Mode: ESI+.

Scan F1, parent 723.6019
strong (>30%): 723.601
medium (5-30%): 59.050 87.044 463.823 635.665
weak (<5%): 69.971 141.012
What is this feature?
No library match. Formula: undetermined. Retention 526 s.

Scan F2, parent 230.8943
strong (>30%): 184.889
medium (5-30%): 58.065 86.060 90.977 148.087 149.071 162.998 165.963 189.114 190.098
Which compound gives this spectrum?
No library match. Formula: undetermined. Losses from the precursor: CH2O2 to 184.889. Retention 529 s.

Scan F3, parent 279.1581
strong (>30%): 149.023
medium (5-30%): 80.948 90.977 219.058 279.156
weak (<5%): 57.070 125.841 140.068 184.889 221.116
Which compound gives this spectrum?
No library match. Tentative formulas, best first: C16H23O4+, score 0.12. Retention 529 s.

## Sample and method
Instrument: Q Exactive
Sample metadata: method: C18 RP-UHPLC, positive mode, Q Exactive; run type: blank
Title: FOOD Project - Baby Formula
Repository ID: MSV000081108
